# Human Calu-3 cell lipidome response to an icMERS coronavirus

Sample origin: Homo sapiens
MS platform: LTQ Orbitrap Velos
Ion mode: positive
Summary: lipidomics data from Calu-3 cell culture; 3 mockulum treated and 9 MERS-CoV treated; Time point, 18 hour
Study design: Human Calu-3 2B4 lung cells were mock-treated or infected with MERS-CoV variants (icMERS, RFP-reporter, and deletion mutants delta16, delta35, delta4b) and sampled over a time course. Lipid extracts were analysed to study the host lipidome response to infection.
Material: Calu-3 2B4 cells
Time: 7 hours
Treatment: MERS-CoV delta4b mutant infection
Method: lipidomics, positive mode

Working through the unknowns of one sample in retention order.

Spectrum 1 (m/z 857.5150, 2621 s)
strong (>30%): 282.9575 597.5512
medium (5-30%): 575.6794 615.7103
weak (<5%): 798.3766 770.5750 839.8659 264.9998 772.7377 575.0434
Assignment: Ion formula probably C43H79NaO13P+. A better scan would help confirm this.

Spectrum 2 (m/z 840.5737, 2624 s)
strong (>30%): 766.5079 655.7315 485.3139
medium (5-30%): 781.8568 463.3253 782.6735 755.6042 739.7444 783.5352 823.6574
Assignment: Ion formula probably C46H83NO10P+.

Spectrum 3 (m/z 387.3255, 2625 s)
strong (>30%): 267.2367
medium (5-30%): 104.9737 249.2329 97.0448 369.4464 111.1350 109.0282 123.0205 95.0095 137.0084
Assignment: Ion formula C26H43O2+; adduct and structure open. A better scan would help confirm this. Some main peaks are unassigned, so the spectrum may be mixed.

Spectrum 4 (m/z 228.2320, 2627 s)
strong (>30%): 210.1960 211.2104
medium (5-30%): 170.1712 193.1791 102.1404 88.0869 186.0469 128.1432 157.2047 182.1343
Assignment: Small ions: 128.1432 C8H18N+.

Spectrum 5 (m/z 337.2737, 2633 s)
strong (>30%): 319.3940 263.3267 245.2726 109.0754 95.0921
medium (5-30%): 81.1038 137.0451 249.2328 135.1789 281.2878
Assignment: Ion formula C21H37O3+; adduct and structure open. A better scan would help confirm this. Some main peaks are unassigned, so the spectrum may be mixed.

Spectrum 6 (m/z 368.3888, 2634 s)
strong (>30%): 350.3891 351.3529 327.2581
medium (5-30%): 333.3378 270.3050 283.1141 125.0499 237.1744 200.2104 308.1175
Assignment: Ion formula probably C24H50NO+. A better scan would help confirm this.

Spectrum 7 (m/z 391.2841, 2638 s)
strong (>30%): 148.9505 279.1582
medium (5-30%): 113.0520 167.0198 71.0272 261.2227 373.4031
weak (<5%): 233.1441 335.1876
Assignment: Ion formula probably C24H39O4+. A better scan would help confirm this. Some main peaks are unassigned, so the spectrum may be mixed.

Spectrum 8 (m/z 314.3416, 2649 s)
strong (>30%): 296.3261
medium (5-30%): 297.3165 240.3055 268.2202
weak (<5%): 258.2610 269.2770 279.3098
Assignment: Ion formula probably C20H44NO+.

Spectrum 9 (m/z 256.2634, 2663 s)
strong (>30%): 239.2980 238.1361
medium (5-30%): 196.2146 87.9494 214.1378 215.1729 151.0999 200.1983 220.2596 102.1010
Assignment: Ion formula probably C16H34NO+. A better scan would help confirm this. Some main peaks are unassigned, so the spectrum may be mixed.

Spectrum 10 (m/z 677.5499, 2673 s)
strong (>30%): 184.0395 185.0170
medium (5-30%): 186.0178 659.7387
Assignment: Likely inorganic or metal-containing ion. A better scan would help confirm this. (p = 0.78)

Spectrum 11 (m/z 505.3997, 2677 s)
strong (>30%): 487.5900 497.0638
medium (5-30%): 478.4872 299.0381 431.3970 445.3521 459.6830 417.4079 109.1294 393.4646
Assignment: Ion formula probably C30H53N2O4+. A better scan would help confirm this.

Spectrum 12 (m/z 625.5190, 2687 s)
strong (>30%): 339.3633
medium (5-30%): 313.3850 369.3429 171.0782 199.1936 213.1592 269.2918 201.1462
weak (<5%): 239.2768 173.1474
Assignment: Ion formula probably C41H69O4+. (p = 0.55)

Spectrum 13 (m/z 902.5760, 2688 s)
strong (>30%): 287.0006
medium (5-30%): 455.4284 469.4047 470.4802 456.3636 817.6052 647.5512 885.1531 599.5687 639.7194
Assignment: Ion formula probably C47H85NO13P+. Another ion of the same compound would help confirm this. (p = 0.68)

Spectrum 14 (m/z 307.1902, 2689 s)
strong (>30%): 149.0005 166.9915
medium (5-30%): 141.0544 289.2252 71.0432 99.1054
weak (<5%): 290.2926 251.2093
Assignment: Ion formula C18H27O4+; adduct and structure open. A better scan would help confirm this. Some main peaks are unassigned, so the spectrum may be mixed.

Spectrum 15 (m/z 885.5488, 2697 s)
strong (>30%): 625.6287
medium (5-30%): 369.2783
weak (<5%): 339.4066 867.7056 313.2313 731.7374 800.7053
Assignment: Ion C47H82O13P+, likely [M+H]+ of C47H81O13P; structure open. Class: Glycerophospholipids. A better scan would help confirm this. (p = 0.92)

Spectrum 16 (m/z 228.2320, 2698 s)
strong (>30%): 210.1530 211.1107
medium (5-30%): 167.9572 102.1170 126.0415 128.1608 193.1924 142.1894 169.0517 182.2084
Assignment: Ion formula probably C14H30NO+. A better scan would help confirm this. Some main peaks are unassigned, so the spectrum may be mixed.

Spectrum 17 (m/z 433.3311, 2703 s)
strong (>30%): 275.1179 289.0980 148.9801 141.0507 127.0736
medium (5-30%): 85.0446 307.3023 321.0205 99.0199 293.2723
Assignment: Ion formula probably C27H45O4+. A better scan would help confirm this. Some main peaks are unassigned, so the spectrum may be mixed.

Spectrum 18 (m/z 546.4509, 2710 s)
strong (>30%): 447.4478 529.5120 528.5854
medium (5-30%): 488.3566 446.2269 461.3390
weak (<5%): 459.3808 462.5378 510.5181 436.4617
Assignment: Ion formula probably C34H60NO4+. A better scan would help confirm this.

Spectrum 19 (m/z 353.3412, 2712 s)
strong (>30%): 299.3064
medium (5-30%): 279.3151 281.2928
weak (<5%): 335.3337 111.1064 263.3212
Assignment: Ion formula probably C23H45O2+. A better scan would help confirm this.

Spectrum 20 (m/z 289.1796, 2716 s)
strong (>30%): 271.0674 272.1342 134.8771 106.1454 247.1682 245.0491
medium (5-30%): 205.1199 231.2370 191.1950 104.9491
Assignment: Ion formula probably C18H25O3+. A better scan would help confirm this. Some main peaks are unassigned, so the spectrum may be mixed.

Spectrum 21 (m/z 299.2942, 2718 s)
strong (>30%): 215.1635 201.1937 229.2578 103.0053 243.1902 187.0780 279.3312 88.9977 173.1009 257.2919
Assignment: Ion formula probably C19H39O2+. Some main peaks are unassigned, so the spectrum may be mixed.

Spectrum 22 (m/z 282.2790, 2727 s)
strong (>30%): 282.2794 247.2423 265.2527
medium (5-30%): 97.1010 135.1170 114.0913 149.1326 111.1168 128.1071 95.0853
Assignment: Peaks explained: 265.2527 C18H33O+, 247.2423 C18H31+, 97.1010 C7H13+. Tentatively the lipid FA 18:1 amide (C18H35NO, [M+H]+). (p = 0.61)

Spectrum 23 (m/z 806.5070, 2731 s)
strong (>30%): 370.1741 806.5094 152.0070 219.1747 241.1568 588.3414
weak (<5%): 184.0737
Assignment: [M+Na]+ of C48H69N3O6; a weak lead is CC(C)Cc1cc(Cn2c(=O)n(Cc3cc(CC(C)C)c(O)c(C(C)(C)C)c3)c(=O)n(Cc3cc(CC(C)C)c(O)c(C(C)(C)C)c3)c2=O)cc(C(C)(C)C)c1O or something close to it. Class: Benzene and substituted derivatives. (p = 0.51).
Chance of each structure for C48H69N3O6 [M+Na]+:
- Irganox 3114, CC(C)(C)c1cc(Cn2c(=O)n(Cc3cc(C(C)(C)C)c(O)c(C(C)(C)C)c3)c(=O)n(Cc3cc(C(C)(C)C)c(O)c(C(C)(C)C)c3)c2=O)cc(C(C)(C)C)c1O 0.30
- CC(C)Cc1cc(Cn2c(=O)n(Cc3cc(CC(C)C)c(O)c(C(C)(C)C)c3)c(=O)n(Cc3cc(CC(C)C)c(O)c(C(C)(C)C)c3)c2=O)cc(C(C)(C)C)c1O 0.03
- not listed 0.67

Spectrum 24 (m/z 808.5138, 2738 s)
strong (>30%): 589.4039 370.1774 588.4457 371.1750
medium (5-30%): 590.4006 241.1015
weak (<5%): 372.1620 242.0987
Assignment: Ion formula probably C48H69N3NaO6+. What was isolated is the M+2 isotope of that ion. (p = 0.63)

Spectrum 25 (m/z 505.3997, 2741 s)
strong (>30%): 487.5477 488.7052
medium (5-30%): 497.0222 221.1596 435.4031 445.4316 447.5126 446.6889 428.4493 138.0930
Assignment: Ion formula probably C30H53N2O4+. A better scan would help confirm this.

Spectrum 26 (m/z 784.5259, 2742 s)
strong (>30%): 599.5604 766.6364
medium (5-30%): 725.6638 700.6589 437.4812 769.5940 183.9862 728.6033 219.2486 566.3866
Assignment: Ion formula probably C48H70N3O6+. Another ion of the same compound would help confirm this. Some main peaks are unassigned, so the spectrum may be mixed.

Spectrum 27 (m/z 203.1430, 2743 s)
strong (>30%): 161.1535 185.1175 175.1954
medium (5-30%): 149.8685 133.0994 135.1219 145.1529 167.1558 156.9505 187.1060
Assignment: Not annotated.

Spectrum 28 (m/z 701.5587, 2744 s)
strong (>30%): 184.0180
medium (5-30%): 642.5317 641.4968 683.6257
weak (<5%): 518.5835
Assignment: Ion formula probably C39H78N2O6P+. A better scan would help confirm this.

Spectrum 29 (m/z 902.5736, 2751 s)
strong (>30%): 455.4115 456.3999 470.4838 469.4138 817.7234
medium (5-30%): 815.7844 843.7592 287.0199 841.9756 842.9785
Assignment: Ion formula probably C47H85NO13P+. A better scan would help confirm this.

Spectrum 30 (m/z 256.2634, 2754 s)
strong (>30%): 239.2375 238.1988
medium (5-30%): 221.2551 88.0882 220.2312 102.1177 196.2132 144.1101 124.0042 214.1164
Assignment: Ion formula C16H34NO+; adduct and structure open.

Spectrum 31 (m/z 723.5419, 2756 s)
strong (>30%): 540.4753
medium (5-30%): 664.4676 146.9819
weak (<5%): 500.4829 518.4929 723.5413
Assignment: Assigned ions: 664.4676 C36H68NNaO6P+, 540.4753 C34H63NNaO2+. Tentatively the lipid SM 34:2;O2 (C39H77N2O6P, [M+Na]+). (p = 0.54)

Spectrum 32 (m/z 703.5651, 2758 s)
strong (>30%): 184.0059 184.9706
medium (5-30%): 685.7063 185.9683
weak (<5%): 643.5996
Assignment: Ion formula probably C39H78N2O6P+. What was isolated is the M+2 isotope of that ion.

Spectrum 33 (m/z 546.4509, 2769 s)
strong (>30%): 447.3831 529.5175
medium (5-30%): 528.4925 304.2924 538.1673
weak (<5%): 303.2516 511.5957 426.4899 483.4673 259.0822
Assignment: Ion formula probably C34H60NO4+. (p = 0.53)

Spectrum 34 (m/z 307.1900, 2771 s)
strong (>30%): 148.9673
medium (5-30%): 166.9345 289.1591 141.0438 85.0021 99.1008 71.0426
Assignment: Ion formula probably C18H27O4+. A better scan would help confirm this. Some main peaks are unassigned, so the spectrum may be mixed.
